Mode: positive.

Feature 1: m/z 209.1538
84.9599 999
85.9631 115
93.0699 235 C7H9+
95.0856 155 C7H11+
102.9706 241
107.0858 284 C8H11+
109.0650 186 C7H9O+
109.1011 136 C8H13+
111.0808 124 C7H11O+ (C6H10O lost)
121.1015 302 C9H13+ (C4H8O2 lost)
123.0810 192
131.0857 154 C10H11+ (C3H10O2 lost)
133.1014 264 C10H13+ (C3H8O2 lost)
135.0807 164 C9H11O+ (C4H10O lost)
135.1166 230 C10H15+ (C3H6O2 lost)
143.9970 280
145.0000 119
145.1013 117 C11H13+ (C2H8O2 lost)
149.0959 367 C10H13O+ (C3H8O lost)
149.1329 152 C11H17+ (C2H4O2 lost)
163.1117 229 C11H15O+ (C2H6O lost)
167.1066 134 C10H15O2+ (C3H6 lost)
173.1319 226 C13H17+ (2 H2O lost)
177.0914 120
181.1233 194 C11H17O2+ (C2H4 lost)
191.1064 197
191.1430 169 C13H19O+ (H2O lost)
209.1541 305 C13H21O2+ precursor
-> Composition C13H21O2+; not identified further. Confidence 1.00. Eluted at 8.2 min.

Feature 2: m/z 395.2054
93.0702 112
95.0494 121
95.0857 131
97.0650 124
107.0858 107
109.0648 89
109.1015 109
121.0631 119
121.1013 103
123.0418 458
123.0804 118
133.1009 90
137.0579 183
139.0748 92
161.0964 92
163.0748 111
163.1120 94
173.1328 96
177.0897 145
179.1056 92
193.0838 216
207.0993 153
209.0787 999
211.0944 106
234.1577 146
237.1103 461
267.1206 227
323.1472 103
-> Best ion formula, uncertain: C21H31O7+. A better scan would help confirm this. Some main peaks are unassigned, so the spectrum may be mixed. Eluted at 8.2 min.

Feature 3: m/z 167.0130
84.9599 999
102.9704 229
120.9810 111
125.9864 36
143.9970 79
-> Reads as inorganic or metal-containing ion. Confidence 0.80. Eluted at 8.2 min.

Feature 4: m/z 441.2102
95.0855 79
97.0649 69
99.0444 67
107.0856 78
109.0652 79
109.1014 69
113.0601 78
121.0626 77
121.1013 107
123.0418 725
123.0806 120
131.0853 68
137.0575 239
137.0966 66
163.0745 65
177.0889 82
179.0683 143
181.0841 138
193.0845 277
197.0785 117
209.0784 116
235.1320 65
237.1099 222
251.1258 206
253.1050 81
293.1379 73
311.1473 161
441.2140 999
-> Small ions: 137.0966 C9H13O+, 131.0853 C10H11+, 121.1013 C9H13+, 113.0601 C6H9O2+, 109.1014 C8H13+, 109.0652 C7H9O+, 107.0856 C8H11+, 99.0444 C5H7O2+, 97.0649 C6H9O+, 95.0855 C7H11+. Eluted at 8.3 min.

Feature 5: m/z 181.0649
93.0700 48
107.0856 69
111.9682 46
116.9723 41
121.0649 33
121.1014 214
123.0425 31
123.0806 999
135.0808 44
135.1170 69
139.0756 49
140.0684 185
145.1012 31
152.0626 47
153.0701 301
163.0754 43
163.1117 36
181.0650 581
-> Best ion formula, uncertain: C13H9O+. Some main peaks are unassigned, so the spectrum may be mixed. Eluted at 8.3 min.

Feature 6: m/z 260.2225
81.0703 56 C6H9+
88.0759 517 C4H10NO+
95.0858 102 C7H11+
97.0651 108 C6H9O+
106.0864 999 C4H12NO2+
109.0653 80 C7H9O+
109.1017 95 C8H13+
111.0443 55 C6H7O2+
113.0600 118 C6H9O2+
119.0860 47 C9H11+
121.1017 68 C9H13+
123.0802 169
125.0600 50 C7H9O2+
137.0962 119 C9H13O+
155.1069 52
165.0919 103
167.0711 92
169.0865 80
179.1078 90
179.1437 70 C12H19O+ (C2H11NO2 lost)
183.1025 114
185.0824 48
193.1237 42
197.1184 42
199.1697 267 C12H23O2+ (C2H7NO lost)
225.1137 73
242.2127 57
243.1600 62
-> [M+H]+ of C14H29NO3; best candidate, uncertain: N,N-bis(2-hydroxyethyl)decanamide, CCCCCCCCCC(=O)N(CCO)CCO. Class: Fatty Acyls. Confidence 0.51. Eluted at 8.3 min.
Ranked candidates for C14H29NO3 [M+H]+: N,N-bis(2-hydroxyethyl)decanamide, CCCCCCCCCC(=O)N(CCO)CCO 51% | something else 49%

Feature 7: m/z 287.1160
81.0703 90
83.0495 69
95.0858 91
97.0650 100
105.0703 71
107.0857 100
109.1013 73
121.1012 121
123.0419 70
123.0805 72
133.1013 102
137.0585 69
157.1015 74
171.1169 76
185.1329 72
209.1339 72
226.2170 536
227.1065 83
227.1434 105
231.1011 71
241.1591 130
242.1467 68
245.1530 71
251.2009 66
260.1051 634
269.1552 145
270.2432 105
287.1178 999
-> Losses from the precursor: HCN to 260.1051. Small ions: 171.1169 C13H15+, 157.1015 C12H13+, 133.1013 C10H13+, 121.1012 C9H13+, 109.1013 C8H13+, 107.0857 C8H11+, 105.0703 C8H9+, 97.0650 C6H9O+, 95.0858 C7H11+, 83.0495 C5H7O+, 81.0703 C6H9+. Eluted at 8.4 min.

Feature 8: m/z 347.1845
95.0858 37 C7H11+
97.0651 44 C6H9O+
107.0858 35 C8H11+
109.0651 34 C7H9O+
119.0856 37 C9H11+
123.0805 34
125.0597 30 C7H9O2+
145.1012 40 C11H13+
147.1171 30 C11H15+
157.1015 38 C12H13+
163.0756 30 C10H11O2+
165.0545 45 C9H9O3+
165.1278 38 C11H17O+
177.0915 29 C11H13O2+
187.1121 30 C13H15O+
209.1324 30 C16H17+
255.1394 32
255.1749 45 C18H23O+ (C2H4O4 lost)
269.1542 69 C18H21O2+ (C2H6O3 lost)
283.1707 72
287.1649 48 C18H23O3+ (C2H4O2 lost)
301.1804 70 C19H25O3+ (CH2O2 lost)
311.1647 53 C20H23O3+ (2 H2O lost)
315.1602 30 C19H23O4+ (CH4O lost)
329.1744 110 C20H25O4+ (H2O lost)
329.2116 29
330.1777 30
347.1839 999 C20H27O5+ precursor
-> Best ion formula, uncertain: C20H27O5+. Confidence 0.85. Eluted at 8.4 min.

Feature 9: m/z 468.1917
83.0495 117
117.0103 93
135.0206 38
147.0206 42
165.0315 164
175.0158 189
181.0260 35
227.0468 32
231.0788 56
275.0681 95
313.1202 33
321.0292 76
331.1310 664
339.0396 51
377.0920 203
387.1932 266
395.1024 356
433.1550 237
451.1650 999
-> Losses from the precursor: NH3 to 451.1650, H2O + NH3 to 433.1550. Small ions: 83.0495 C5H7O+. Eluted at 8.4 min.

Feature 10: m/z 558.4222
97.0650 58 C6H9O+
99.0442 32
99.0805 62 C6H11O+
115.0756 90 C6H11O2+
117.0912 999 C6H13O2+
175.1332 433 C9H19O3+
195.1004 30
219.0572 76
233.1751 71 C12H25O4+
279.0938 688
279.1246 41
280.0974 624
291.2177 32
541.3953 34
-> [M+NH4]+ of C27H56O10; a weak lead is PPG (9), CC(O)COC(C)COC(C)COC(C)COC(C)COC(C)COC(C)COC(C)COC(C)CO or something close to it. Class: Organooxygen compounds. Confidence 0.70. Eluted at 8.4 min.
Ranked candidates for C27H56O10 [M+NH4]+: PPG (9), CC(O)COC(C)COC(C)COC(C)COC(C)COC(C)COC(C)COC(C)COC(C)CO 39% | something else 61%

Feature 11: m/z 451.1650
82.9897 31
83.0494 251 C5H7O+
101.0600 48 C5H9O2+
107.0857 32
117.0102 183
135.0206 60 C4H8O3P+
147.0210 89 C5H8O3P+
165.0315 280 C5H10O4P+
175.0157 435 C6H8O4P+
181.0263 77 C5H10O5P+
227.0471 42 C10H12O4P+
231.0794 109
275.0682 132
313.1200 78 C15H22O5P+
321.0292 112 C11H15O7P2+
331.1311 999
339.0395 78 C11H17O8P2+
369.1821 42 C19H30O5P+ (H3O3P lost)
377.0924 340 C15H23O7P2+ (C4H10O lost)
387.1934 344
395.1028 507 C15H25O8P2+ (C4H8 lost)
433.1542 283 C19H31O7P2+ (H2O lost)
451.1602 419 C19H33O8P2+ precursor
-> Best ion formula, uncertain: C19H33O8P2+. Confidence 0.61. Eluted at 8.4 min.

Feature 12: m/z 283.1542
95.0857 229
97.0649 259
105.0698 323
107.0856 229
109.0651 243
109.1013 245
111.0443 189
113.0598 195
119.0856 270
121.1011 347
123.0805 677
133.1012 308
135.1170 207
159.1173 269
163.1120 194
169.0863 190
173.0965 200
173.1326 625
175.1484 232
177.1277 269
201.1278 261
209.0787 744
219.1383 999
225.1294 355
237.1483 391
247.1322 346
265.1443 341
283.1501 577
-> Losses from the precursor: 2 H2O to 247.1322, CH2O2 to 237.1483, CH2O2 + H2O to 219.1383, C6H10O5 to 121.1011. Small ions: 173.1326 C13H17+, 169.0863 C9H13O3+, 163.1120 C11H15O+, 159.1173 C12H15+, 135.1170 C10H15+, 133.1012 C10H13+, 121.1011 C9H13+, 119.0856 C9H11+, 113.0598 C6H9O2+, 111.0443 C6H7O2+, 109.1013 C8H13+, 109.0651 C7H9O+, 107.0856 C8H11+, 105.0698 C8H9+, 97.0649 C6H9O+, 95.0857 C7H11+. Eluted at 8.4 min.

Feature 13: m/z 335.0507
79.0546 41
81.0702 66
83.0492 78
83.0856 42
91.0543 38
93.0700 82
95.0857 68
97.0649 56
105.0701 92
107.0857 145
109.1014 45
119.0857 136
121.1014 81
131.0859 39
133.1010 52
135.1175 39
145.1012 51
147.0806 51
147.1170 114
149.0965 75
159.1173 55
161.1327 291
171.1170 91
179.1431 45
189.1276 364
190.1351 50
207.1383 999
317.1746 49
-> Small ions: 133.1010 C10H13+, 121.1014 C9H13+, 119.0857 C9H11+, 107.0857 C8H11+, 105.0701 C8H9+, 97.0649 C6H9O+, 95.0857 C7H11+, 93.0700 C7H9+, 83.0492 C5H7O+, 81.0702 C6H9+. Eluted at 8.5 min.

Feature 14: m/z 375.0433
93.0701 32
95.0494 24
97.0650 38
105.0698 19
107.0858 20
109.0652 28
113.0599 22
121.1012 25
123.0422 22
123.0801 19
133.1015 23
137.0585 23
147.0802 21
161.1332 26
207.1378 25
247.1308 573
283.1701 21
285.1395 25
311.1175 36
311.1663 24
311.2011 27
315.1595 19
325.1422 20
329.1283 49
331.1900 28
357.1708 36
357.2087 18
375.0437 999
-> Small ions: 97.0650 C6H9O+, 93.0701 C7H9+. Eluted at 8.5 min.

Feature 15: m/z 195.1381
81.0701 160 C6H9+
83.0858 115 C6H11+
89.0599 197
93.0699 159 C7H9+
95.0857 429 C7H11+
99.0805 64 C6H11O+ (C6H8O lost)
107.0857 318 C8H11+ (C4H8O2 lost)
109.1013 282 C8H13+ (C4H6O2 lost)
111.0808 139 C7H11O+ (C5H8O lost)
113.0961 80 C7H13O+ (C5H6O lost)
119.0861 78 C9H11+ (C3H8O2 lost)
121.1013 566 C9H13+ (C3H6O2 lost)
125.0964 87 C8H13O+ (C4H6O lost)
135.0442 93
135.0806 98 C9H11O+ (C3H8O lost)
135.1170 202 C10H15+ (C2H4O2 lost)
136.0475 190
137.0961 192 C9H13O+ (C3H6O lost)
137.1325 84 C10H17+ (C2H2O2 lost)
139.0757 104 C8H11O2+ (C4H8 lost)
149.0963 57 C10H13O+ (C2H6O lost)
149.1327 186 C11H17+ (CH2O2 lost)
153.0914 105 C9H13O2+ (C3H6 lost)
159.1174 68 C12H15+ (2 H2O lost)
167.1427 100 C11H19O+ (CO lost)
177.1291 99
177.1640 999
195.1383 207 C12H19O2+ precursor
-> Ion C12H19O2+, likely [M+H]+ of C12H18O2; structure open. Confidence 0.86. Eluted at 8.5 min.

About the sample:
Source given for the study: environmental samples
MS platform: Q Exactive
This injection: time: initial; material: seawater dissolved organic matter extract; extract: PPL solid-phase extraction, methanol eluate; setting: dark incubation experiment
Project: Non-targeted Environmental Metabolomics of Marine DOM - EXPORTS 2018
